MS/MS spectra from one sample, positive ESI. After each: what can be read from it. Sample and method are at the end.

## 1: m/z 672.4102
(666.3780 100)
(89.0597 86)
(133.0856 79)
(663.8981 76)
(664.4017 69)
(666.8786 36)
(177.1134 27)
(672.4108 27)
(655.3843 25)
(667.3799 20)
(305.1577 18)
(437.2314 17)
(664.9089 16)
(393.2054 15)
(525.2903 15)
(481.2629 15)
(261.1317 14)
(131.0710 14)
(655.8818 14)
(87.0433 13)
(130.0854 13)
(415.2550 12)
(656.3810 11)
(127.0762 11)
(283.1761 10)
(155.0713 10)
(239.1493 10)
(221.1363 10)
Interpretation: By mass alone: 133.0856 C6H13O3+, 89.0597 C4H9O2+, 87.0433 C4H7O2+. RT 3.7 min.

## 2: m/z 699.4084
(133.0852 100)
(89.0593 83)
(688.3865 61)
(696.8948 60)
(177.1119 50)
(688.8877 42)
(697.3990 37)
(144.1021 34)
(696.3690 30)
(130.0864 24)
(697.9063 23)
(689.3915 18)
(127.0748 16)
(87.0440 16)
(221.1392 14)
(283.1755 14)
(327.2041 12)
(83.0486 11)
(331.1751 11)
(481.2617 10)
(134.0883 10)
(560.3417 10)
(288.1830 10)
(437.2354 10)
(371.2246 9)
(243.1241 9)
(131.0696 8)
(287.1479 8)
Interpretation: By mass alone: 144.1021 C7H14NO2+, 130.0864 C6H12NO2+, 127.0748 C7H11O2+, 89.0593 C4H9O2+, 87.0440 C4H7O2+. RT 3.7 min.

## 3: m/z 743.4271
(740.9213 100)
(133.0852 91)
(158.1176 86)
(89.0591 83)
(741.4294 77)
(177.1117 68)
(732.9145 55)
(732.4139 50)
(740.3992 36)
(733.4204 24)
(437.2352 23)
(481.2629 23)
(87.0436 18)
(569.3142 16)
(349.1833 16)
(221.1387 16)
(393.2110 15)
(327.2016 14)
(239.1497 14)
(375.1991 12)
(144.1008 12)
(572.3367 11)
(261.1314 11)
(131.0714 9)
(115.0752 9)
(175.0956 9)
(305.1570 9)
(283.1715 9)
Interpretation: By mass alone: 158.1176 C8H16NO2+, 115.0752 C6H11O2+, 89.0591 C4H9O2+, 87.0436 C4H7O2+. RT 3.7 min.

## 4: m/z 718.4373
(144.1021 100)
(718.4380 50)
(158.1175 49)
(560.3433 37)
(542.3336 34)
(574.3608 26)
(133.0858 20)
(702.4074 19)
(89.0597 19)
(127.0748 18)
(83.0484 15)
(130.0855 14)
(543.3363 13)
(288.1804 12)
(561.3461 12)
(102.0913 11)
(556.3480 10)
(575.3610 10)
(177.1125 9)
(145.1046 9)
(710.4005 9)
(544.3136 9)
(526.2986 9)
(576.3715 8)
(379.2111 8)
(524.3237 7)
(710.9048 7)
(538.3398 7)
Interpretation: Likely formula C36H63NO13 ([M+H]+, ion C36H64NO13+). Confidence 0.79. RT 3.7 min.
Peak formulas, by exact mass: 83.0484: C5H7O+ | 89.0597: C4H9O2+ | 102.0913: C5H12NO+ | 127.0748: C7H11O2+ | 130.0855: C6H12NO2+ | 133.0858: C6H13O3+ | 144.1021: C7H14NO2+ | 158.1175: C8H16NO2+ | 177.1125: C8H17O4+ | 288.1804: C14H26NO5+ | 379.2111: C21H31O6+ | 526.2986: C27H44NO9+ loss of C9H20O4 | 556.3480: C29H50NO9+ loss of C7H14O4 | 560.3433: C28H50NO10+ loss of C8H14O3 | 575.3610: C26H55O13+ loss of C10H9N | 576.3715: C29H54NO10+ loss of C7H10O3

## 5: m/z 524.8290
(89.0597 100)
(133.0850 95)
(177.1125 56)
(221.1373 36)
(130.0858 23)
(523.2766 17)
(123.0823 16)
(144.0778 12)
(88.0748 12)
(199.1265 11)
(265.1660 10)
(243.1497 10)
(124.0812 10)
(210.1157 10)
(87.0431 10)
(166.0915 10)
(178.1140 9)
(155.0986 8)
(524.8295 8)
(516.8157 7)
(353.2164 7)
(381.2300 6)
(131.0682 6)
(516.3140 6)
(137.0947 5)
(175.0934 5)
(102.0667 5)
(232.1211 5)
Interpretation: By mass alone: 130.0858 C6H12NO2+, 89.0597 C4H9O2+. RT 3.7 min.

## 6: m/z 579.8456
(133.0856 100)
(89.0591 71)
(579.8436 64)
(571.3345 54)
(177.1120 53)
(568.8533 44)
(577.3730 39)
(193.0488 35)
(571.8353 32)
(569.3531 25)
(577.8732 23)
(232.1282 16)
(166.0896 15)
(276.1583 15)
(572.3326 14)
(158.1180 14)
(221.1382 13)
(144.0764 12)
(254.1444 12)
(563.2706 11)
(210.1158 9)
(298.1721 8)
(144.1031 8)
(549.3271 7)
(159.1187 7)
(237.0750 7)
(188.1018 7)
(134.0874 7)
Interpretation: By mass alone: 144.0764 C5H10N3O2+, 133.0856 C6H13O3+, 89.0591 C4H9O2+. RT 3.7 min.

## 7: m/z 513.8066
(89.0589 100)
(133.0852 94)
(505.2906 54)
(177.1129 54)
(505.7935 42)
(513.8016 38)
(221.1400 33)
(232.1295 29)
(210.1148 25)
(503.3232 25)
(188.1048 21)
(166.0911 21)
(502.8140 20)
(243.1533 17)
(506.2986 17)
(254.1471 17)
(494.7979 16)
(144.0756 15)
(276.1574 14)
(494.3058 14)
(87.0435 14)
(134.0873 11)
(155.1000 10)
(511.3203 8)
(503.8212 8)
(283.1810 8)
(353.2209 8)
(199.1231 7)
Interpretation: By mass alone: 87.0435 C4H7O2+. RT 3.6 min.

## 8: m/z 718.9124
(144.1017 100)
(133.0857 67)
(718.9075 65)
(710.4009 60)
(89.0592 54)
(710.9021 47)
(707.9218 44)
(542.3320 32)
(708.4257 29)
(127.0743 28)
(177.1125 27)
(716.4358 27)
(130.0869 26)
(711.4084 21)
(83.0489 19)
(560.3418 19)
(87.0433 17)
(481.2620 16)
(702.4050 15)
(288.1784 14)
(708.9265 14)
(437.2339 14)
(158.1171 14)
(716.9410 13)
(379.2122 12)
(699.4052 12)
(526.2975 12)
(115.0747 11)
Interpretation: By mass alone: 158.1171 C8H16NO2+, 144.1017 C7H14NO2+, 133.0857 C6H13O3+, 89.0592 C4H9O2+, 87.0433 C4H7O2+, 83.0489 C5H7O+. RT 3.7 min.

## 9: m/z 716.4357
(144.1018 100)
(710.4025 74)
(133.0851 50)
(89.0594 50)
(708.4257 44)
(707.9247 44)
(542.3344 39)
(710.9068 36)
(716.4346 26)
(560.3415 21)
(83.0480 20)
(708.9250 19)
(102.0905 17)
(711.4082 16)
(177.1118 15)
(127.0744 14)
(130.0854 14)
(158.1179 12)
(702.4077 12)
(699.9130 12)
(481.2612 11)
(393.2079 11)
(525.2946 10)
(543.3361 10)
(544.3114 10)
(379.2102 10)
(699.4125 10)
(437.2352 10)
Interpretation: By mass alone: 158.1179 C8H16NO2+, 144.1018 C7H14NO2+, 89.0594 C4H9O2+. RT 3.7 min.

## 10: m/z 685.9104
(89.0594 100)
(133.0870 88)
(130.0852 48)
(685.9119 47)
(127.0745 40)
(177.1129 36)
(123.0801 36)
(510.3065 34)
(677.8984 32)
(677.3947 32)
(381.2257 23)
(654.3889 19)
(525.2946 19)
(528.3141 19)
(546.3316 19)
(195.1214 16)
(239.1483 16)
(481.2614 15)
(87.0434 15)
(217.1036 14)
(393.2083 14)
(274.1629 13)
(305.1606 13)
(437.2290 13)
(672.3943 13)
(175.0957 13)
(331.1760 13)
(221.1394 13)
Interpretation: By mass alone: 123.0801 C8H11O+, 89.0594 C4H9O2+, 87.0434 C4H7O2+. RT 3.7 min.

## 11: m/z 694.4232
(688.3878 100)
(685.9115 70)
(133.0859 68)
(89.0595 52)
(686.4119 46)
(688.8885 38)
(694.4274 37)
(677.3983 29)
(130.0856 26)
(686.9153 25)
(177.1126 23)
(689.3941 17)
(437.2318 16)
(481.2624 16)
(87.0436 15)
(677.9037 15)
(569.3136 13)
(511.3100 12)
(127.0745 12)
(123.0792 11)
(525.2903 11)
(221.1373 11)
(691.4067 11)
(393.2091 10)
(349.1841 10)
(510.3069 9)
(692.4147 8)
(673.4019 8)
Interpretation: By mass alone: 133.0859 C6H13O3+, 89.0595 C4H9O2+, 87.0436 C4H7O2+. RT 3.7 min.

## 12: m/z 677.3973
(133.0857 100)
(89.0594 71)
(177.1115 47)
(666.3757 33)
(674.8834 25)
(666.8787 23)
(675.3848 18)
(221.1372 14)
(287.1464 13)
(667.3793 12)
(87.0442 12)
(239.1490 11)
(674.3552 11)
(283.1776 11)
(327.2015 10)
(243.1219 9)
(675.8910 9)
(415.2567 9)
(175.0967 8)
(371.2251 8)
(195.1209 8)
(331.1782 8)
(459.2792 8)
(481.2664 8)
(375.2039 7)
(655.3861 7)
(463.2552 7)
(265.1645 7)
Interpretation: By mass alone: 133.0857 C6H13O3+, 89.0594 C4H9O2+, 87.0442 C4H7O2+. RT 3.7 min.

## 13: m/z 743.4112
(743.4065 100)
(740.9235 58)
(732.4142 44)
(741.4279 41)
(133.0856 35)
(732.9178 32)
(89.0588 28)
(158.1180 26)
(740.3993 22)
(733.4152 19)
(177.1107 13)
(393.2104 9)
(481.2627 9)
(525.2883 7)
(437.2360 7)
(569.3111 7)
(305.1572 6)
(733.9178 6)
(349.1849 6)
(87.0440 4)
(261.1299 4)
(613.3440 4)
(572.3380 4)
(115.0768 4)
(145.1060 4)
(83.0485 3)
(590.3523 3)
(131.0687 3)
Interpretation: By mass alone: 133.0856 C6H13O3+, 87.0440 C4H7O2+. RT 3.7 min.

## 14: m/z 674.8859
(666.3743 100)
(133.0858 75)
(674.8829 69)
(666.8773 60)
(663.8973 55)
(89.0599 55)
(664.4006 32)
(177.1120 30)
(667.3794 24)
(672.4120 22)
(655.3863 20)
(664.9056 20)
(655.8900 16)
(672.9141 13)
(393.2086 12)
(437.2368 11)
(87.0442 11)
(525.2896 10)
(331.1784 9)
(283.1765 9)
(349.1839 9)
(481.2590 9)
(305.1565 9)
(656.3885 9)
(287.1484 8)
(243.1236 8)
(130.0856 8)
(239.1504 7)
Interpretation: By mass alone: 133.0858 C6H13O3+, 89.0599 C4H9O2+, 87.0442 C4H7O2+. RT 3.6 min.

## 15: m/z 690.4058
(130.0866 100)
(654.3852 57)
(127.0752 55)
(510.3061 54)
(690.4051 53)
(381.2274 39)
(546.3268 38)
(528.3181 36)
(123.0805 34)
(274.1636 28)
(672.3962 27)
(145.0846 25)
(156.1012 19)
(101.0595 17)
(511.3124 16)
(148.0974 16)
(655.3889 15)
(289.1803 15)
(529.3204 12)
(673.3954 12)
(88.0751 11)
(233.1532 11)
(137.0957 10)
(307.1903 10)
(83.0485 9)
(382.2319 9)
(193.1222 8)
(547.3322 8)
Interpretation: Likely formula C34H59NO13 ([M+H]+, ion C34H60NO13+). Confidence 0.87. RT 3.7 min.
Peak formulas, by exact mass: 83.0485: C5H7O+ | 88.0751: C4H10NO+ | 101.0595: C5H9O2+ | 123.0805: C8H11O+ | 127.0752: C7H11O2+ | 130.0866: C6H12NO2+ | 137.0957: C9H13O+ | 145.0846: C7H13O3+ | 148.0974: C6H14NO3+ | 156.1012: C8H14NO2+ | 193.1222: C12H17O2+ | 233.1532: C15H21O2+ | 274.1636: C13H24NO5+ | 289.1803: C18H25O3+ | 307.1903: C18H27O4+ | 381.2274: C21H33O6+ | 510.3061: C27H44NO8+ loss of C7H16O5 | 546.3268: C27H48NO10+ loss of C7H12O3 | 654.3852: C34H56NO11+ loss of 2 H2O | 672.3962: C34H58NO12+ loss of H2O | 690.4051: C34H60NO13+ precursor

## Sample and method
Organism or sample type: Homo sapiens
Mass spectrometer: maXis impact HD
Material: stool (fecal swab)
Extract: 90% ethanol-water
Method: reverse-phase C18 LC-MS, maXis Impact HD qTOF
Project: American Gut Phase 1 - Metabolomics
Keywords: human, stool, fecal, metabolome
